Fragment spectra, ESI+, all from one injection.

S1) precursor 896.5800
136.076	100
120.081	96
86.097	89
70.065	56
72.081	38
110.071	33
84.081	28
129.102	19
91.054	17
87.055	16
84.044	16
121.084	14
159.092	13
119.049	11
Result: Fragments with one fitting formula: 159.092 C10H11N2+, 136.076 C8H10NO+, 129.102 C6H13N2O+, 120.081 C8H10N+, 110.071 C5H8N3+, 91.054 C7H7+, 87.055 C3H7N2O+, 86.097 C5H12N+, 84.081 C5H10N+, 84.044 C4H6NO+, 72.081 C4H10N+, 70.065 C4H8N+. Possible markers: 136.076 (tyrosine immonium), 120.081 (phenylalanine immonium), 110.071 (histidine immonium). It comes off at 4.5 min.

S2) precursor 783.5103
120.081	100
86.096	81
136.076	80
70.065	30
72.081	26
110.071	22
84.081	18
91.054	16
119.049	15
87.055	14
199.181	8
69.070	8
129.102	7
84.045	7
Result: Fragments with one fitting formula: 136.076 C8H10NO+, 129.102 C6H13N2O+, 120.081 C8H10N+, 110.071 C5H8N3+, 91.054 C7H7+, 87.055 C3H7N2O+, 86.096 C5H12N+, 84.081 C5H10N+, 84.045 C4H6NO+, 72.081 C4H10N+, 70.065 C4H8N+, 69.070 C5H9+. Possible markers: 136.076 (tyrosine immonium), 120.081 (phenylalanine immonium), 110.071 (histidine immonium). It comes off at 4.5 min.

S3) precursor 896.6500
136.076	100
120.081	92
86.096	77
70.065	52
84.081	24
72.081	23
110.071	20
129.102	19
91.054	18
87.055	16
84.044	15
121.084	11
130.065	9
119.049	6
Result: Fragments with one fitting formula: 136.076 C8H10NO+, 130.065 C9H8N+, 129.102 C6H13N2O+, 120.081 C8H10N+, 110.071 C5H8N3+, 91.054 C7H7+, 87.055 C3H7N2O+, 86.096 C5H12N+, 84.081 C5H10N+, 84.044 C4H6NO+, 72.081 C4H10N+, 70.065 C4H8N+. Possible markers: 136.076 (tyrosine immonium), 120.081 (phenylalanine immonium), 110.071 (histidine immonium). It comes off at 4.5 min.

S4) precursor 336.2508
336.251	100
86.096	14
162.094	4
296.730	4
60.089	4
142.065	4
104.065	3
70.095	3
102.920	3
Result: Tentative composition C18H35NNaO3+. A better scan would help confirm this. It comes off at 4.6 min.

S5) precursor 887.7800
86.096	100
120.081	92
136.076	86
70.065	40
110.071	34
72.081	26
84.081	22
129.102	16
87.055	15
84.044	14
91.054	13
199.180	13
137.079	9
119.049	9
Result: Fragments with one fitting formula: 136.076 C8H10NO+, 129.102 C6H13N2O+, 120.081 C8H10N+, 110.071 C5H8N3+, 91.054 C7H7+, 87.055 C3H7N2O+, 86.096 C5H12N+, 84.081 C5H10N+, 84.044 C4H6NO+, 72.081 C4H10N+, 70.065 C4H8N+. Possible markers: 136.076 (tyrosine immonium), 120.081 (phenylalanine immonium), 110.071 (histidine immonium). It comes off at 4.7 min.

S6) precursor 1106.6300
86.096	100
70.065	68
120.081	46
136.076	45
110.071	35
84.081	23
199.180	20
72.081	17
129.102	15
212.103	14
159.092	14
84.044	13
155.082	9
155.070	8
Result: Fragments with one fitting formula: 159.092 C10H11N2+, 155.082 C7H11N2O2+, 155.070 C8H11O3+, 136.076 C8H10NO+, 129.102 C6H13N2O+, 120.081 C8H10N+, 110.071 C5H8N3+, 86.096 C5H12N+, 84.081 C5H10N+, 84.044 C4H6NO+, 72.081 C4H10N+, 70.065 C4H8N+. Possible markers: 136.076 (tyrosine immonium), 120.081 (phenylalanine immonium), 110.071 (histidine immonium). It comes off at 5.0 min.

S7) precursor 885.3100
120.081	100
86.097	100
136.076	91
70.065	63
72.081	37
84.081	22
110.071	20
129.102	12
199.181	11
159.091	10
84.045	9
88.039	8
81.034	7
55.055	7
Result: Fragments with one fitting formula: 159.091 C10H11N2+, 136.076 C8H10NO+, 129.102 C6H13N2O+, 120.081 C8H10N+, 110.071 C5H8N3+, 88.039 C3H6NO2+, 86.097 C5H12N+, 84.081 C5H10N+, 84.045 C4H6NO+, 81.034 C5H5O+, 72.081 C4H10N+, 70.065 C4H8N+, 55.055 C4H7+. Possible markers: 136.076 (tyrosine immonium), 120.081 (phenylalanine immonium), 110.071 (histidine immonium). It comes off at 5.2 min.

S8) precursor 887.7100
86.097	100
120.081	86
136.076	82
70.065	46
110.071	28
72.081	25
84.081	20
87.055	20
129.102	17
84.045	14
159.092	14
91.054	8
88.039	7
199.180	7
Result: Fragments with one fitting formula: 136.076 C8H10NO+, 129.102 C6H13N2O+, 120.081 C8H10N+, 110.071 C5H8N3+, 91.054 C7H7+, 88.039 C3H6NO2+, 87.055 C3H7N2O+, 86.097 C5H12N+, 84.081 C5H10N+, 84.045 C4H6NO+, 72.081 C4H10N+, 70.065 C4H8N+. Possible markers: 136.076 (tyrosine immonium), 120.081 (phenylalanine immonium), 110.071 (histidine immonium). It comes off at 5.3 min.

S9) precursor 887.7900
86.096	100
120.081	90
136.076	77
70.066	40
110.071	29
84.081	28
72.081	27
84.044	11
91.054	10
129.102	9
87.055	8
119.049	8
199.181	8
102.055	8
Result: Fragments with one fitting formula: 136.076 C8H10NO+, 129.102 C6H13N2O+, 120.081 C8H10N+, 110.071 C5H8N3+, 102.055 C4H8NO2+, 91.054 C7H7+, 87.055 C3H7N2O+, 86.096 C5H12N+, 84.081 C5H10N+, 84.044 C4H6NO+, 72.081 C4H10N+, 70.066 C4H8N+. Possible markers: 136.076 (tyrosine immonium), 120.081 (phenylalanine immonium), 110.071 (histidine immonium). It comes off at 5.6 min.

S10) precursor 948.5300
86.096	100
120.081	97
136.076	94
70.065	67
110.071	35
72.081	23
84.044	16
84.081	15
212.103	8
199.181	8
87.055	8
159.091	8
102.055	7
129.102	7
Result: Fragments with one fitting formula: 159.091 C10H11N2+, 136.076 C8H10NO+, 129.102 C6H13N2O+, 120.081 C8H10N+, 110.071 C5H8N3+, 102.055 C4H8NO2+, 87.055 C3H7N2O+, 86.096 C5H12N+, 84.081 C5H10N+, 84.044 C4H6NO+, 72.081 C4H10N+, 70.065 C4H8N+. Possible markers: 136.076 (tyrosine immonium), 120.081 (phenylalanine immonium), 110.071 (histidine immonium). It comes off at 5.7 min.

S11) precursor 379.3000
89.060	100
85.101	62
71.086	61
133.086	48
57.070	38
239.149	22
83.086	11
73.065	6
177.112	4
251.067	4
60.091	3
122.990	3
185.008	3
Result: Fragments with one fitting formula: 133.086 C6H13O3+, 89.060 C4H9O2+, 85.101 C6H13+, 83.086 C6H11+, 73.065 C4H9O+, 71.086 C5H11+, 57.070 C4H9+. Possible markers: 133.086 (polyethylene glycol unit), 89.060 (polyethylene glycol unit). It comes off at 5.9 min.

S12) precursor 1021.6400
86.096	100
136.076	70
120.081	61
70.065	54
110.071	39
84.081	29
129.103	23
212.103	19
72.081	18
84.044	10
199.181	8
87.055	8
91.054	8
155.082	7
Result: Fragments with one fitting formula: 155.082 C7H11N2O2+, 136.076 C8H10NO+, 129.103 C6H13N2O+, 120.081 C8H10N+, 110.071 C5H8N3+, 91.054 C7H7+, 87.055 C3H7N2O+, 86.096 C5H12N+, 84.081 C5H10N+, 84.044 C4H6NO+, 72.081 C4H10N+, 70.065 C4H8N+. Possible markers: 136.076 (tyrosine immonium), 120.081 (phenylalanine immonium), 110.071 (histidine immonium). It comes off at 6.2 min.

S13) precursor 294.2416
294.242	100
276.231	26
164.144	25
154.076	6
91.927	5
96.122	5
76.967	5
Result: Tentative composition C18H32NO2+. A better scan would help confirm this. (p = 0.74). It comes off at 6.8 min.
Assigned peaks: m/z 164.144 C11H18N+; m/z 276.231 C18H30NO+ (loss of H2O); m/z 294.242 precursor
Candidates for C18H31NO2 [M+H]+, with the chance of each: CC(=CCC(C)C=C1CN2CCCC2C(C)(O)C1)C(C)O 0.14; none of these 0.86

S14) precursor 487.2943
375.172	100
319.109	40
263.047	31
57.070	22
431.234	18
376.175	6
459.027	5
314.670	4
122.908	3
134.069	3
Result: [M+H]+ of C29H43O4P; best candidate, uncertain: CC(C)(C)c1cc2c(c(C(C)(C)C)c1)OP(=O)(O)Oc1c(cc(C(C)(C)C)cc1C(C)(C)C)C2. Likely class: Organic phosphoric acids and derivatives. (p = 0.53). It comes off at 7.5 min.
Assigned peaks: m/z 57.070 C4H9+; m/z 263.047 C13H12O4P+; m/z 319.109 C17H20O4P+; m/z 375.172 C21H28O4P+; m/z 431.234 C25H36O4P+ (loss of C4H8)
Candidates for C29H43O4P [M+H]+, with the chance of each: CC(C)(C)c1cc2c(c(C(C)(C)C)c1)OP(=O)(O)Oc1c(cc(C(C)(C)C)cc1C(C)(C)C)C2 0.53; CC(C)(C)c1ccc2c(C(C)(C)C)c1Cc1c(C(C)(C)C)ccc(c1C(C)(C)C)OP(=O)(O)O2 0.04; COP1(=O)Oc2c(cc(C(C)(C)C)cc2C(C)(C)C)-c2cc(C(C)(C)C)cc(C(C)(C)C)c2O1 0.04; CC(C)(C)c1cc2c(c(C(C)(C)C)c1)Cc1c(cc(C(C)(C)C)cc1C(C)(C)C)OP(=O)(O)O2 0.04; none of these 0.35

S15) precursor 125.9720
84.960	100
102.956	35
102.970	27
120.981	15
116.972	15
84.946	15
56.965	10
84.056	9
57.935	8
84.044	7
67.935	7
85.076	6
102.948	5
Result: Likely inorganic or metal-containing ion. (p = 0.80). It comes off at 11.9 min.

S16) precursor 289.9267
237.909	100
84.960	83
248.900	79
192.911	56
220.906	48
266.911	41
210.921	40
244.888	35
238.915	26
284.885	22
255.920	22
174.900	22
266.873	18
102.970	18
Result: Likely inorganic or metal-containing ion. (p = 0.80). It comes off at 12.0 min.

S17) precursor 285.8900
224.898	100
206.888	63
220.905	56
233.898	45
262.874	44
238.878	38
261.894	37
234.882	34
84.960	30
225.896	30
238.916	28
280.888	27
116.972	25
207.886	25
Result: Likely inorganic or metal-containing ion. (p = 0.80). It comes off at 12.0 min.

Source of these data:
Organism or sample type: Homo sapiens
MS platform: Q Exactive
Study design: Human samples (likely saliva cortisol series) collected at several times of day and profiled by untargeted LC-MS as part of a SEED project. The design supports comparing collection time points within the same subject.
Preparation in this study: C18 reversed-phase UHPLC, positive mode, Thermo Q-Exactive; 5 µL injection.
Time: 12:00
Method: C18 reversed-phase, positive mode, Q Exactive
Study: SEED - - part 1 Jan 2018
